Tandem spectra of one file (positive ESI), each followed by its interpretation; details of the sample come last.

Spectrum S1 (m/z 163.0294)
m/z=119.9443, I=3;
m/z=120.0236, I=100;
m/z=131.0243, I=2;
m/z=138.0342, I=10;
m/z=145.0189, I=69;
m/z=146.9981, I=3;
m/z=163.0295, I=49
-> Tentative formulas, best first: C8H4FN2O+ (score 0.08, explains 69%). Losses from the precursor: H2O to 145.0189, HNCO to 120.0236. Elutes at 408 s.

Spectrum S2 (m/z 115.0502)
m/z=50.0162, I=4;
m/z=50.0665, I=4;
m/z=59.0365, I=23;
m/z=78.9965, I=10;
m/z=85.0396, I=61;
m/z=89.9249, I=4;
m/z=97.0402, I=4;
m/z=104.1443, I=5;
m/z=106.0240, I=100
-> Likely formula C4H6N2O2 ([M+H]+, ion C4H7N2O2+). Elutes at 410 s.

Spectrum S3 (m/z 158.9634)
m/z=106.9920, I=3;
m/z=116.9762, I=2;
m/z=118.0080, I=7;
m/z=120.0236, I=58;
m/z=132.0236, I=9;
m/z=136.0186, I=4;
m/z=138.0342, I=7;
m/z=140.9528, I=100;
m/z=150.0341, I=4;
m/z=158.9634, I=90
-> Reads as inorganic or metal-containing ion. A better scan would help confirm this. Confidence 0.77. Elutes at 412 s.

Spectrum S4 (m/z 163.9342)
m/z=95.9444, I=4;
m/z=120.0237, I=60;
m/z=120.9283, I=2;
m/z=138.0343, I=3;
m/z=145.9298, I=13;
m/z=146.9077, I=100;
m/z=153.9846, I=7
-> Ion formula probably C3H3BrNO2+. Confidence 0.75. Elutes at 425 s.
Assigned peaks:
- m/z 146.9077 C3BrO2+

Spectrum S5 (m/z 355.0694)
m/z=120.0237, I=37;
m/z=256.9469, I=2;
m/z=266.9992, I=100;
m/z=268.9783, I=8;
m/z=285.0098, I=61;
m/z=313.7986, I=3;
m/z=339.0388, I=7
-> Reads as siloxane background ion. Confidence 0.95. Elutes at 430 s.

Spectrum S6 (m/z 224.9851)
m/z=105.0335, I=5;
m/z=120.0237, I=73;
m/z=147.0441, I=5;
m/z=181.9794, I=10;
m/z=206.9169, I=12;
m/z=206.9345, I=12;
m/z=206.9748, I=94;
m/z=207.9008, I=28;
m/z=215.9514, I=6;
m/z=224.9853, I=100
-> Reads as inorganic or metal-containing ion. Confidence 0.80. Elutes at 431 s.

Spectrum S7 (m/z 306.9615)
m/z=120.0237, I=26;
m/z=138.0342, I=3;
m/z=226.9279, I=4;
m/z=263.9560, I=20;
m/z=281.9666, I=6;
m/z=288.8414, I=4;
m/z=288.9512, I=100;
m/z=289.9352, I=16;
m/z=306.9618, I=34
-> Losses from the precursor: NH3 to 289.9352, H2O to 288.9512, HNCO to 263.9560. Elutes at 436 s.

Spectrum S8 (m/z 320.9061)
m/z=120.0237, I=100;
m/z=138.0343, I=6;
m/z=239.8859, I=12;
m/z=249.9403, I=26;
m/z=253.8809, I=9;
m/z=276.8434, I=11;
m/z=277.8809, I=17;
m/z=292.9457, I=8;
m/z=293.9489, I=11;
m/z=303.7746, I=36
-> Reads as inorganic or metal-containing ion. Confidence 0.80. Elutes at 437 s.

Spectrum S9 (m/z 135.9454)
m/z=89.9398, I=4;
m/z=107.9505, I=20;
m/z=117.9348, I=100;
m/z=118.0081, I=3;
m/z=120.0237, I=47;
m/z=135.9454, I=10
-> Reads as inorganic or metal-containing ion. Confidence 0.80. Elutes at 439 s.

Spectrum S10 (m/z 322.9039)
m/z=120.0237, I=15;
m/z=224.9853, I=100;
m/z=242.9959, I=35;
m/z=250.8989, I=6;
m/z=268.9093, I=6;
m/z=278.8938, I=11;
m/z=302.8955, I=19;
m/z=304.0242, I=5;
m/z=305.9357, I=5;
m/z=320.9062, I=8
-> Reads as inorganic or metal-containing ion. Confidence 0.80. Elutes at 443 s.

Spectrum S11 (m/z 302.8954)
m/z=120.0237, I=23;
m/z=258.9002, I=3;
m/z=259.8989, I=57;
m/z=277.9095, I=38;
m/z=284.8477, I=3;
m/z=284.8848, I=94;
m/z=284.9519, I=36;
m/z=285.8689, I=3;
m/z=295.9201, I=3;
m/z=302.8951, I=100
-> Reads as inorganic or metal-containing ion. Confidence 0.80. Elutes at 446 s.

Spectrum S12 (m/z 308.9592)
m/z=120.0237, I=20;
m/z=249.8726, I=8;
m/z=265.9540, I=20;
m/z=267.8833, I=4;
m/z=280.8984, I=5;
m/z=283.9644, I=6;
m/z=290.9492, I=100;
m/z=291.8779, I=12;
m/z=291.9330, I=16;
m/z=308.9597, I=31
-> Losses from the precursor: NH3 to 291.9330, H2O to 290.9492, HNCO to 265.9540. Elutes at 446 s.

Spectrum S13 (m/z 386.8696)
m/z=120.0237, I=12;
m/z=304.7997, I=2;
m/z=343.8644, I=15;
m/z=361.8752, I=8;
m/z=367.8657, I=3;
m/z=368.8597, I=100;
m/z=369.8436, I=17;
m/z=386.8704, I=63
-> Losses from the precursor: NH3 to 369.8436, H2O to 368.8597, HNCO to 343.8644. Elutes at 448 s.

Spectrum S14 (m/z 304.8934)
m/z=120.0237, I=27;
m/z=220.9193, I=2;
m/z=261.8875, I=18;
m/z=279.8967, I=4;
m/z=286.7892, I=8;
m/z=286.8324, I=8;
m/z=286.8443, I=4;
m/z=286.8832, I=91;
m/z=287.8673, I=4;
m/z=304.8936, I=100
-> Losses from the precursor: H2O to 286.8832, HNCO to 261.8875. Elutes at 450 s.

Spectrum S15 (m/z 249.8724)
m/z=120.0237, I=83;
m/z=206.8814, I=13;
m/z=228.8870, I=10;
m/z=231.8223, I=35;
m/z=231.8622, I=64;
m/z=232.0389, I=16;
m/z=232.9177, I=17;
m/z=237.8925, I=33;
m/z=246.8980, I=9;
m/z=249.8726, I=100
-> Reads as inorganic or metal-containing ion. Confidence 0.80. Elutes at 451 s.

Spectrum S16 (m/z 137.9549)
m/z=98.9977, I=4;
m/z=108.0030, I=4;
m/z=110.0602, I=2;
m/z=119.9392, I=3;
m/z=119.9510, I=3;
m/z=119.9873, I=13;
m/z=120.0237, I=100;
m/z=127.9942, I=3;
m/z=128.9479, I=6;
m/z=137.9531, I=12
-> Ion formula probably C2H5BrNO+. Some main peaks are unassigned, so the spectrum may be mixed. Elutes at 458 s.

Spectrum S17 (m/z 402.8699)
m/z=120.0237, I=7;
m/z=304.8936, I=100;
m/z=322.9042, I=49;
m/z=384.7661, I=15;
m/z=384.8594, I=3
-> Reads as inorganic or metal-containing ion. Confidence 0.80. Elutes at 459 s.

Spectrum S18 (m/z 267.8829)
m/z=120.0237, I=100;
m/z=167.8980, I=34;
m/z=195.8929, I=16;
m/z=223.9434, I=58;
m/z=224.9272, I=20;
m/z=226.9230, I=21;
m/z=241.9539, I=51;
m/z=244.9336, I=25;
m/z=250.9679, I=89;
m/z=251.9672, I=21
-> Reads as inorganic or metal-containing ion. Confidence 0.80. Elutes at 460 s.

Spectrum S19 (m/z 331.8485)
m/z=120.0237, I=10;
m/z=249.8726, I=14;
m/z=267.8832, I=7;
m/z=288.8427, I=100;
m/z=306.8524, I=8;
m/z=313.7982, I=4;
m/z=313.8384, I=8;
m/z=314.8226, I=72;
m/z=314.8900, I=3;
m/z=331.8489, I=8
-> Losses from the precursor: NH3 to 314.8226, HNCO to 288.8427. Elutes at 466 s.

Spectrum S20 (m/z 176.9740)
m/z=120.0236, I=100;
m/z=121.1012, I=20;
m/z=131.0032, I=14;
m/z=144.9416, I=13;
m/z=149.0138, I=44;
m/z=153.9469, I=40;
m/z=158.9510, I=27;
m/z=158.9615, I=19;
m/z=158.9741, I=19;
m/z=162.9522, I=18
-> Unknown. Elutes at 480 s.

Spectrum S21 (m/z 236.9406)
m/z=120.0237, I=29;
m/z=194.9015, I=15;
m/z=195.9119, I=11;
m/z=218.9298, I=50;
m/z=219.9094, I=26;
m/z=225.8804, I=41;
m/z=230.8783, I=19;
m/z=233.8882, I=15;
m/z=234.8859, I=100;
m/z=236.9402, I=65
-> Reads as inorganic or metal-containing ion. Confidence 0.80. Elutes at 485 s.

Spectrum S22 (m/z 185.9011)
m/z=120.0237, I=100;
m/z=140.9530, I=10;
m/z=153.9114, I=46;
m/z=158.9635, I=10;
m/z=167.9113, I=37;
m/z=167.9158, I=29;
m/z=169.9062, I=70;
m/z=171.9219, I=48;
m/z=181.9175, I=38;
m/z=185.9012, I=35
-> Reads as inorganic or metal-containing ion. Confidence 0.80. Elutes at 492 s.

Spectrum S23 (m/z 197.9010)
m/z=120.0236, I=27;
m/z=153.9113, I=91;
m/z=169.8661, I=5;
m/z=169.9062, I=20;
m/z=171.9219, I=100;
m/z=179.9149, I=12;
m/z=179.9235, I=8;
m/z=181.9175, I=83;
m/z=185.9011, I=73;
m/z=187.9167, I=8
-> Reads as inorganic or metal-containing ion. Confidence 0.80. Elutes at 493 s.

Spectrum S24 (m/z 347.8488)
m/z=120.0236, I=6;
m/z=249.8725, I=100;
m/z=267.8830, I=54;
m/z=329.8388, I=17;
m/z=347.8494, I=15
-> Reads as inorganic or metal-containing ion. Confidence 0.80. Elutes at 502 s.

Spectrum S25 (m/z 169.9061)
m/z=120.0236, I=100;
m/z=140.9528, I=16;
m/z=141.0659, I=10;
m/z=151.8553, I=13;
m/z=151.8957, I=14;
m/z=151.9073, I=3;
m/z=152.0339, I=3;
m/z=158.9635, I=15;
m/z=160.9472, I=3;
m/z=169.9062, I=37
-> Reads as inorganic or metal-containing ion. Confidence 0.80. Elutes at 503 s.

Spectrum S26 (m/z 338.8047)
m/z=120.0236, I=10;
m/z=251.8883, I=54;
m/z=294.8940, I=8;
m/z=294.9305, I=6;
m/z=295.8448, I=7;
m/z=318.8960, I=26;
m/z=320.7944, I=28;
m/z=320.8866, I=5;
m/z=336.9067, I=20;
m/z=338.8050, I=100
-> Reads as inorganic or metal-containing ion. Confidence 0.80. Elutes at 504 s.

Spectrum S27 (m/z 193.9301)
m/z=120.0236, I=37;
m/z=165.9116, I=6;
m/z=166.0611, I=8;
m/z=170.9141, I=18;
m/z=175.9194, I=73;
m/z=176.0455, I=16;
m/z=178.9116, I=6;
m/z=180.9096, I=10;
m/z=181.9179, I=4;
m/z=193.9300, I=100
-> Reads as iron adduct ion (FeC3H5NO3Cl+). Confidence 0.92. Elutes at 507 s.

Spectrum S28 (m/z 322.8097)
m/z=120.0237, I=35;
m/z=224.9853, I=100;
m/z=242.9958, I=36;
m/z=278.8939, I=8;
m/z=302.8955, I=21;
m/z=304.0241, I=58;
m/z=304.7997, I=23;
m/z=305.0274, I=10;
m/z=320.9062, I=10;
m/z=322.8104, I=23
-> Reads as inorganic or metal-containing ion. Confidence 0.80. Elutes at 513 s.

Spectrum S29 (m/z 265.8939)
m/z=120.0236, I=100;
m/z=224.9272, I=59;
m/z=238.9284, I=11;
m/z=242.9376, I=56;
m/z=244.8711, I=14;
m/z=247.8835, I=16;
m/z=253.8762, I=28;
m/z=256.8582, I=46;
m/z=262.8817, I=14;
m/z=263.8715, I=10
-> Reads as inorganic or metal-containing ion. Confidence 0.80. Elutes at 519 s.

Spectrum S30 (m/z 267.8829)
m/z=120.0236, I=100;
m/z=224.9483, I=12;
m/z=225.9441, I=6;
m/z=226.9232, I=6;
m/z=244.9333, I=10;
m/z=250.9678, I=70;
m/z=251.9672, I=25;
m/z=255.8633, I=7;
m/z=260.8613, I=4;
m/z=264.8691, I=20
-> Reads as inorganic or metal-containing ion. Confidence 0.80. Elutes at 522 s.

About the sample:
Source given for the study: environmental samples
MS platform: LTQ Orbitrap Velos Pro
Preparation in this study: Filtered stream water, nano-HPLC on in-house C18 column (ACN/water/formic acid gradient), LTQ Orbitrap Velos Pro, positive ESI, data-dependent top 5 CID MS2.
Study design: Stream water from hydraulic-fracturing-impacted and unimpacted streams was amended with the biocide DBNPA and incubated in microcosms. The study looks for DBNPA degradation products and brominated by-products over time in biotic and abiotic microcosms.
Microcosm type: biotic
Treatment: DBNPA biocide
Material: stream water
Health: hydraulic fracturing unimpacted
Time: day 14
Setting: East Elk stream
Data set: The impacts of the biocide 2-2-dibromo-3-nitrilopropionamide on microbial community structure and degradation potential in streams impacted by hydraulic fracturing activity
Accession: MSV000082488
